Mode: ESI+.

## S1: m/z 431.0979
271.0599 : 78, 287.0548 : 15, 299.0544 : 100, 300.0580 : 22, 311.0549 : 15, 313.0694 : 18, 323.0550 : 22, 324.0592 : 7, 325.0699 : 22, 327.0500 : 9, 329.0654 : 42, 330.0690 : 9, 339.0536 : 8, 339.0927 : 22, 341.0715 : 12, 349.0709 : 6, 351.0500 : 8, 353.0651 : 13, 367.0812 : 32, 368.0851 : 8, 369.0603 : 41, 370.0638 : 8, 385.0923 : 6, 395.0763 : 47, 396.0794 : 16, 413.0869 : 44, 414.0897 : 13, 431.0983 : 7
Likely formula C21H18O10 ([M+H]+, ion C21H19O10+). Likely class: Flavonoids. (p = 0.88). Retention 2.8 min.
Peaks:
m/z 271.0599 C15H11O5+
m/z 287.0548 C15H11O6+
m/z 299.0544 C16H11O6+
m/z 311.0549 C17H11O6+
m/z 313.0694 C17H13O6+
m/z 323.0550 C18H11O6+
m/z 325.0699 C18H13O6+
m/z 327.0500 C17H11O7+
m/z 329.0654 C17H13O7+
m/z 349.0709 C20H13O6+
m/z 351.0500 C19H11O7+
m/z 353.0651 C19H13O7+
m/z 367.0812 C20H15O7+
m/z 369.0603 C19H13O8+
m/z 385.0923 C20H17O8+
m/z 395.0763 C21H15O8+
m/z 413.0869 C21H17O9+
m/z 431.0983 C21H19O10+ precursor
Candidates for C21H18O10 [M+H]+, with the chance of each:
12% Derhamnosylmaysin, CC1OC(c2c(O)cc3oc(-c4ccc(O)c(O)c4)cc(=O)c3c2O)C(O)C(O)C1=O
88% something else

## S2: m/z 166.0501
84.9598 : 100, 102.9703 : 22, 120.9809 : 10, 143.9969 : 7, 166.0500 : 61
Probably not a sample metabolite as such: calcium adduct ion, CaC2H12N3O3+. (p = 0.59). Retention 2.9 min.

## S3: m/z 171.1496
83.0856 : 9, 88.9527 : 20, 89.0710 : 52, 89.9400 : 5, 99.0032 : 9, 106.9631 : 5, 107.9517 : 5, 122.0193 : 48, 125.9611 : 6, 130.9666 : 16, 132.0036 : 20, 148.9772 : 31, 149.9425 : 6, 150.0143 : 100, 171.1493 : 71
Ion formula probably C9H19N2O+. This spectrum alone may not be enough to confirm it. Much of the strong signal is not assigned to this ion. Retention 2.9 min.

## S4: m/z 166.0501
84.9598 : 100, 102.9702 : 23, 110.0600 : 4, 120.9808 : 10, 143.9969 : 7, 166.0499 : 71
Probably not a sample metabolite as such: calcium adduct ion, CaC2H12N3O3+. (p = 0.59). Retention 2.8 min.

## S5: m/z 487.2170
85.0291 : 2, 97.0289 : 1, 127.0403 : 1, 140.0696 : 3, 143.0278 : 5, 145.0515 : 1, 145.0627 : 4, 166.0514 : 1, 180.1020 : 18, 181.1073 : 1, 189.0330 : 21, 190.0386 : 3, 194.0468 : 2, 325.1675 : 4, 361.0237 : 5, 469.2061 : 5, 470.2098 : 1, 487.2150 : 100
Ion formula probably C21H36NaO11+. A better scan would help confirm this. Retention 2.6 min.

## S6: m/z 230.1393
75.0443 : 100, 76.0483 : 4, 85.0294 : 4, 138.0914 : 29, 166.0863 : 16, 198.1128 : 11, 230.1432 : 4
Likely formula C11H19NO4 ([M+H]+, ion C11H20NO4+). (p = 0.75). Retention 2.6 min.
Peaks:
m/z 75.0443 C3H7O2+
m/z 85.0294 C4H5O2+
m/z 138.0914 C8H12NO+
m/z 166.0863 C9H12NO2+
m/z 198.1128 C10H16NO3+

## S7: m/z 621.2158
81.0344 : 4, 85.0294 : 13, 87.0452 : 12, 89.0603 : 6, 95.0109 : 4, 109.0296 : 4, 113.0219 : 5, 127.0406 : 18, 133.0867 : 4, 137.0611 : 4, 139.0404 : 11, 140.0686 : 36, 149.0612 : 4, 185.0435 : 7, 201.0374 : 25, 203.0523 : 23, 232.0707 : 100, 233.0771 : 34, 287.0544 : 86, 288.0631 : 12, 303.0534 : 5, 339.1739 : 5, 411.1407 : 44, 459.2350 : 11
Likely formula C28H38O14 ([M+Na]+, ion C28H38NaO14+). (p = 0.99). Retention 2.5 min.
Peaks:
m/z 81.0344 C5H5O+
m/z 85.0294 C4H5O2+
m/z 89.0603 C4H9O2+
m/z 95.0109 C3H4NaO2+
m/z 113.0219 C3H6NaO3+
m/z 133.0867 C6H13O3+
m/z 201.0374 C6H10NaO6+
m/z 203.0523 C6H12NaO6+
m/z 232.0707 C11H13NaO4+•
m/z 287.0544 C15H11O6+
m/z 288.0631 C15H12O6+•
m/z 339.1739 C25H23O+
m/z 411.1407 C21H24NaO7+
m/z 459.2350 C24H36NaO7+
Candidates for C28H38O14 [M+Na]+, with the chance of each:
9% COc1cc(C(OC2OC(CO)C(O)C(O)C2O)C(CO)Oc2c(OC)cc(C=CCO)cc2OC)cc(OC)c1O
7% COc1cc(C(O)C(COC2OC(CO)C(O)C(O)C2O)Oc2c(OC)cc(CC=CO)cc2OC)cc(OC)c1O
84% something else

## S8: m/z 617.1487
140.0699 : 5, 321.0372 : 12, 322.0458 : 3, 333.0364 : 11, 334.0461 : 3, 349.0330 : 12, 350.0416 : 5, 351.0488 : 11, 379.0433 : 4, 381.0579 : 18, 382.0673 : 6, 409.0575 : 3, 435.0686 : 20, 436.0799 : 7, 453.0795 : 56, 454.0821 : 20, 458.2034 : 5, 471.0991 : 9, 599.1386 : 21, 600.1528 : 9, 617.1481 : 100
Likely 2''-O-rhamnosylisoorietin, CC1OC(OC2C(c3c(O)cc4oc(-c5ccc(O)c(O)c5)cc(=O)c4c3O)OC(CO)C(O)C2O)C(O)C(O)C1O or a close isomer (C27H30O15, [M+Na]+). (p = 0.83). Retention 2.8 min.
Peaks:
m/z 321.0372 C16H10NaO6+
m/z 333.0364 C17H10NaO6+
m/z 349.0330 C17H10NaO7+
m/z 379.0433 C18H12NaO8+
m/z 381.0579 C18H14NaO8+
m/z 409.0575 C12H18NaO14+
m/z 435.0686 C21H16NaO9+
m/z 453.0795 C21H18NaO10+
m/z 599.1386 C27H28NaO14+
m/z 617.1481 C27H30NaO15+ precursor
Candidates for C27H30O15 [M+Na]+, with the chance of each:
32% 2''-O-rhamnosylisoorietin, CC1OC(OC2C(c3c(O)cc4oc(-c5ccc(O)c(O)c5)cc(=O)c4c3O)OC(CO)C(O)C2O)C(O)C(O)C1O
4% Orientin 2''-O-rhamnoside, CC1OC(OC2C(c3c(O)cc(O)c4c(=O)cc(-c5ccc(O)c(O)c5)oc34)OC(CO)C(O)C2O)C(O)C(O)C1O
64% something else

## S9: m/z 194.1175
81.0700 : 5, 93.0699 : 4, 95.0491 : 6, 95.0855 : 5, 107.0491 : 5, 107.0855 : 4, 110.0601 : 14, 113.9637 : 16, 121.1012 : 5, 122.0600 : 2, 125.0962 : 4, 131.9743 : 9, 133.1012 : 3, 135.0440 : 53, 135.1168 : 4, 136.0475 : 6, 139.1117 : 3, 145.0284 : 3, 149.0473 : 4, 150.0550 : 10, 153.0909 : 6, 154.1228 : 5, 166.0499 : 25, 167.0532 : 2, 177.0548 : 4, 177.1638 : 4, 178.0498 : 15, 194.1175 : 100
Ion formula probably C11H16NO2+. (p = 0.79). Retention 2.8 min.
Peaks:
m/z 81.0700 C6H9+
m/z 93.0699 C7H9+
m/z 95.0491 C6H7O+
m/z 95.0855 C7H11+
m/z 107.0491 C7H7O+
m/z 107.0855 C8H11+
m/z 110.0601 C6H8NO+
m/z 122.0600 C7H8NO+
m/z 125.0962 C8H13O+
m/z 133.1012 C10H13+
m/z 135.0440 C8H7O2+
m/z 135.1168 C10H15+
m/z 139.1117 C9H15O+
m/z 150.0550 C8H8NO2+
m/z 153.0909 C9H13O2+
m/z 194.1175 C11H16NO2+ precursor

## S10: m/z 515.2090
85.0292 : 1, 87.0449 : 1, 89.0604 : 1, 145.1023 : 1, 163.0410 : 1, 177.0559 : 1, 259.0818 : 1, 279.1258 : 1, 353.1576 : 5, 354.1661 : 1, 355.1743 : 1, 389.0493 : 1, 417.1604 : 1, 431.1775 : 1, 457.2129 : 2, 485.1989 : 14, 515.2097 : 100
Ion formula probably C22H36NaO12+. (p = 0.58). Retention 2.9 min.
Peaks:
m/z 85.0292 C4H5O2+
m/z 87.0449 C4H7O2+
m/z 89.0604 C4H9O2+
m/z 259.0818 C11H15O7+
m/z 353.1576 C16H26NaO7+
m/z 485.1989 C21H34NaO11+
m/z 515.2097 C22H36NaO12+ precursor

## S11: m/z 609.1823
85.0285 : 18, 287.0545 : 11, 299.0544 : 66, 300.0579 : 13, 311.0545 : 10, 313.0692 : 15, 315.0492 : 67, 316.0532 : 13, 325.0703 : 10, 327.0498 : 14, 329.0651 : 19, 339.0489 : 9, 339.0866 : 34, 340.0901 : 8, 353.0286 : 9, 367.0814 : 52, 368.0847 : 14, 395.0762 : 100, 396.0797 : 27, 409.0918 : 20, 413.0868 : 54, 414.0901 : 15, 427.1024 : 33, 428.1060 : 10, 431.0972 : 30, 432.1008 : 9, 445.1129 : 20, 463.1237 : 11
The ion is C28H33O15+. (p = 0.99). Retention 3.0 min.
Peaks:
m/z 85.0285 C4H5O2+
m/z 287.0545 C15H11O6+
m/z 299.0544 C16H11O6+
m/z 311.0545 C17H11O6+
m/z 313.0692 C17H13O6+
m/z 315.0492 C16H11O7+
m/z 325.0703 C18H13O6+
m/z 327.0498 C17H11O7+
m/z 329.0651 C17H13O7+
m/z 339.0489 C18H11O7+
m/z 339.0866 C19H15O6+
m/z 367.0814 C20H15O7+
m/z 413.0868 C21H17O9+
m/z 427.1024 C22H19O9+
m/z 431.0972 C21H19O10+
m/z 445.1129 C22H21O10+
m/z 463.1237 C22H23O11+

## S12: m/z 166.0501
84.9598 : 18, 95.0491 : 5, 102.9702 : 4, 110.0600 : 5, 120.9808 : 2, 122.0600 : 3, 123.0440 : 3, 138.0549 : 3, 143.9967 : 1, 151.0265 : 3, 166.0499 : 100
Probably not a sample metabolite as such: calcium adduct ion, CaC2H12N3O3+. (p = 0.59). Retention 2.5 min.

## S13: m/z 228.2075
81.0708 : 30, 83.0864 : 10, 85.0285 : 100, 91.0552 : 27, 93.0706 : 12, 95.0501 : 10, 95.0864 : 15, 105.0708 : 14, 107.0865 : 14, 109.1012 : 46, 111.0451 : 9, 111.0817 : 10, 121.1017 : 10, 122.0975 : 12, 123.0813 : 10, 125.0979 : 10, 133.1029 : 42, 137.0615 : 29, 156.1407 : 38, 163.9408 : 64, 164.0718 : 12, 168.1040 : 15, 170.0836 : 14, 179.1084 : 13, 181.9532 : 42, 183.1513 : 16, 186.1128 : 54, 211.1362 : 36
Ion formula probably C12H26N3O+. A better scan would help confirm this. Retention 3.0 min.

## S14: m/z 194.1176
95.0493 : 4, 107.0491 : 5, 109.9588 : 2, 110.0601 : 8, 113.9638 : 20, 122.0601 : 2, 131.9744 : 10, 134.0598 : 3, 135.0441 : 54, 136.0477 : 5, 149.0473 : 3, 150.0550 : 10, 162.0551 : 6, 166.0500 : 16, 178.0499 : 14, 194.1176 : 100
Likely formula C11H15NO2 ([M+H]+, ion C11H16NO2+). (p = 0.72). Retention 3.0 min.
Peaks:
m/z 95.0493 C6H7O+
m/z 107.0491 C7H7O+
m/z 110.0601 C6H8NO+
m/z 122.0601 C7H8NO+
m/z 134.0598 C8H8NO+
m/z 135.0441 C8H7O2+
m/z 150.0550 C8H8NO2+
m/z 194.1176 C11H16NO2+ precursor

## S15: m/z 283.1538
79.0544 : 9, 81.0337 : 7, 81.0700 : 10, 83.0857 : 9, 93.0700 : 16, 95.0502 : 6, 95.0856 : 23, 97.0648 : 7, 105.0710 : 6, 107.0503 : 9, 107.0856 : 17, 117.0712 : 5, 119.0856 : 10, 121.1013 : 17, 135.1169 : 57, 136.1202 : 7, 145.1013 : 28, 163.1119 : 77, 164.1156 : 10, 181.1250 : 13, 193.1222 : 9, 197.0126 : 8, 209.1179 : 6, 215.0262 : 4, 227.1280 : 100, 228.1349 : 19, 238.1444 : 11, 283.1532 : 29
Likely formula C15H22O5 ([M+H]+, ion C15H23O5+). (p = 0.78). Retention 2.7 min.
Peaks:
m/z 79.0544 C6H7+
m/z 81.0337 C5H5O+
m/z 81.0700 C6H9+
m/z 83.0857 C6H11+
m/z 93.0700 C7H9+
m/z 95.0856 C7H11+
m/z 97.0648 C6H9O+
m/z 107.0856 C8H11+
m/z 119.0856 C9H11+
m/z 135.1169 C10H15+
m/z 145.1013 C11H13+
m/z 163.1119 C11H15O+
m/z 193.1222 C12H17O2+
m/z 209.1179 C12H17O3+
m/z 227.1280 C12H19O4+
m/z 283.1532 C15H23O5+ precursor

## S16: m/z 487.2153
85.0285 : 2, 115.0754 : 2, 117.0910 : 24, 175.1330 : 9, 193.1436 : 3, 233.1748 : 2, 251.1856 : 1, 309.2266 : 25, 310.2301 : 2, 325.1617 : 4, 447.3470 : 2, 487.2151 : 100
Ion formula probably C21H36NaO11+. (p = 0.75). Retention 2.5 min.
Peaks:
m/z 85.0285 C4H5O2+
m/z 115.0754 C6H11O2+
m/z 117.0910 C6H13O2+
m/z 175.1330 C9H19O3+
m/z 193.1436 C9H21O4+
m/z 233.1748 C12H25O4+
m/z 251.1856 C12H27O5+
m/z 309.2266 C15H33O6+
m/z 325.1617 C15H26NaO6+
m/z 487.2151 C21H36NaO11+ precursor

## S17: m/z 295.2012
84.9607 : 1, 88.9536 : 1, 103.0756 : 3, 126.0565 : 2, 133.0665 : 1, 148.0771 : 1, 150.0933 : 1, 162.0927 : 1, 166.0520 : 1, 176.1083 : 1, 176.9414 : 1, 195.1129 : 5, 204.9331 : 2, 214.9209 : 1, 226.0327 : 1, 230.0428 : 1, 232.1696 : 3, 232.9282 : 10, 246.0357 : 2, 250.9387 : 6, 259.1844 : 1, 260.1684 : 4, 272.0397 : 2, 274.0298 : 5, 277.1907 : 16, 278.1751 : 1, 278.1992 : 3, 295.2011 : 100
Precursor loses H2O to 277.1907. Low-mass fragments fit 103.0756 C5H11O2+. Retention 2.5 min.

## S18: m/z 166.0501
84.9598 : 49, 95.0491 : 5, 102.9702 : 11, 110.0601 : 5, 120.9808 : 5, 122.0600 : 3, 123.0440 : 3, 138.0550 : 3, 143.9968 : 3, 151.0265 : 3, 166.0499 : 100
Probably not a sample metabolite as such: calcium adduct ion, CaC2H12N3O3+. (p = 0.59). Retention 2.6 min.

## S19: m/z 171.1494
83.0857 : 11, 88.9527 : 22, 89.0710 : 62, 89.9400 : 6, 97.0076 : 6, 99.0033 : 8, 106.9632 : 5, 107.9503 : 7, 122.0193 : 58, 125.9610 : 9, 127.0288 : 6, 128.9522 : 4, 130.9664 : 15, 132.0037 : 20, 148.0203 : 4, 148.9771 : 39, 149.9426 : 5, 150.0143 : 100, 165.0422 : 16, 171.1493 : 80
Ion formula probably C9H19N2O+. This spectrum alone may not be enough to confirm it. Much of the strong signal is not assigned to this ion. Retention 2.6 min.

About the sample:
Organism: Zea mays
Instrument: Q-Exactive
Study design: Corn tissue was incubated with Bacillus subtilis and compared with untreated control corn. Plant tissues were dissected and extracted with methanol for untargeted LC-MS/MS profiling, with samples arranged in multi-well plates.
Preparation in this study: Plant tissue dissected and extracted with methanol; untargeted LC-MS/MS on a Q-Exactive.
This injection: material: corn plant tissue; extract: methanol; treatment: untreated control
Title: Corn-Bacillus Interaction V
Accession: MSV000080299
